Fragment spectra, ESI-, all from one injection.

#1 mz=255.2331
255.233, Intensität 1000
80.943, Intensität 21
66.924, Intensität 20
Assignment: Composition C16H31O2-; not identified further. This scan alone may not settle the call. Elutes at 1146 s. Collision energy 77.

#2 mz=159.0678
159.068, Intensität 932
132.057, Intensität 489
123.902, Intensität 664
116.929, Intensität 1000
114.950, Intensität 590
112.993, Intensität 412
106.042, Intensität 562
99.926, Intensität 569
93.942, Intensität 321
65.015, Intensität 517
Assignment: Composition C8H7N4-; not identified further. This scan alone may not settle the call. Much of the strong signal is not assigned to this ion. The spectrum may be mixed. Elutes at 1148 s. Collision energy 77.

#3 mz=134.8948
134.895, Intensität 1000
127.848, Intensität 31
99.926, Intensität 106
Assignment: Likely inorganic or metal-containing ion. This scan alone may not settle the call. Estimated probability 0.78. The spectrum may be mixed. Elutes at 1146 s. Collision energy 77.

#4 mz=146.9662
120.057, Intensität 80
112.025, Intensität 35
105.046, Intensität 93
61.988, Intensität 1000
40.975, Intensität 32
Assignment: Unassigned. Elutes at 1145 s. Collision energy 77.

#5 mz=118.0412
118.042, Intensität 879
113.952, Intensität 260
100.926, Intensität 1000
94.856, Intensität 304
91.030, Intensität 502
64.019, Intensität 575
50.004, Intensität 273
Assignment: Likely formula C6H5N3 ([M-H]-, ion C6H4N3-). Elutes at 1146 s. Collision energy 77.

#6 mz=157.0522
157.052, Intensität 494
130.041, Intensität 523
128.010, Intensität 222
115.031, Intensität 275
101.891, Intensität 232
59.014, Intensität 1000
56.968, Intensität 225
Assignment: Best ion formula, uncertain: C8H5N4-. This scan alone may not settle the call. The spectrum may be mixed. Elutes at 1148 s. Collision energy 77.

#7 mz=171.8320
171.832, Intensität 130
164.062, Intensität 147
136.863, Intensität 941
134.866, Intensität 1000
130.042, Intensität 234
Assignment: Likely inorganic or metal-containing ion. This scan alone may not settle the call. Estimated probability 0.78. The spectrum may be mixed. Elutes at 1147 s. Collision energy 77.

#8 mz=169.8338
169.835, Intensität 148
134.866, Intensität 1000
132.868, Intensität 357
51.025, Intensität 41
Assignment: Likely inorganic or metal-containing ion. This scan alone may not settle the call. Estimated probability 0.78. Elutes at 1148 s. Collision energy 77.

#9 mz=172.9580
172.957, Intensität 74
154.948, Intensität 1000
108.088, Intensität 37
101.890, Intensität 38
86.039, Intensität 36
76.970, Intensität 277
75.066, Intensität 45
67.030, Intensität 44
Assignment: Best ion formula, uncertain: C2H5O5S2-. This scan alone may not settle the call. Estimated probability 0.84. Elutes at 1148 s. Collision energy 77.
Annotated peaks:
  76.970 = CHO2S- loss of CH4O3S
  154.948 = C2H3O4S2- loss of H2O
  172.957 = C2H5O5S2- (precursor)

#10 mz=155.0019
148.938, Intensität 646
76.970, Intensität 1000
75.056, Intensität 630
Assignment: Best ion formula, uncertain: C3H7O5S-. Elutes at 1146 s. Collision energy 77.

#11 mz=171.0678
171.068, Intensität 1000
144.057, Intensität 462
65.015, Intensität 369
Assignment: Likely formula C9H8N4 ([M-H]-, ion C9H7N4-). Estimated probability 0.85. The spectrum may be mixed. Elutes at 1146 s. Collision energy 77.
Annotated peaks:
  65.015 = C3HN2-
  144.057 = C8H6N3- loss of HCN
  171.068 = C9H7N4- (precursor)

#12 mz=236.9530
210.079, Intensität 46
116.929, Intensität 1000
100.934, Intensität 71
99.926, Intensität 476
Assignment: Likely inorganic or metal-containing ion. This scan alone may not settle the call. Estimated probability 0.78. Elutes at 1145 s. Collision energy 77.

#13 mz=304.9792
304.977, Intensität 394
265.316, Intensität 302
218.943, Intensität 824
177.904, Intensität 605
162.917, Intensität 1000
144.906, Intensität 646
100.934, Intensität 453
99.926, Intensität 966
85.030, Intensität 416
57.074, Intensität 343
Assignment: Likely inorganic or metal-containing ion. Estimated probability 0.80. Elutes at 1148 s. Collision energy 77.

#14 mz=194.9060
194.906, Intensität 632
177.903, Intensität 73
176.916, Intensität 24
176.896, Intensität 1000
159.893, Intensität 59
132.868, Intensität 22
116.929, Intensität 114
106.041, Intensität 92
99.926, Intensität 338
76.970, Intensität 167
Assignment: Likely inorganic or metal-containing ion. Estimated probability 0.80. Elutes at 1148 s. Collision energy 77.

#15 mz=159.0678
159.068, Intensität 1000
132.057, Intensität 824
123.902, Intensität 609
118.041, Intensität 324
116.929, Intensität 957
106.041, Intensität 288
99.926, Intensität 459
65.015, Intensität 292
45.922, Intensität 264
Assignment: Composition C8H7N4-; not identified further. This scan alone may not settle the call. Elutes at 1145 s. Collision energy 77.

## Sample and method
MS platform: Thermo Orbitrap Exploris 240
Run type: pooled QC
Run details: material: Bacterial cells
Data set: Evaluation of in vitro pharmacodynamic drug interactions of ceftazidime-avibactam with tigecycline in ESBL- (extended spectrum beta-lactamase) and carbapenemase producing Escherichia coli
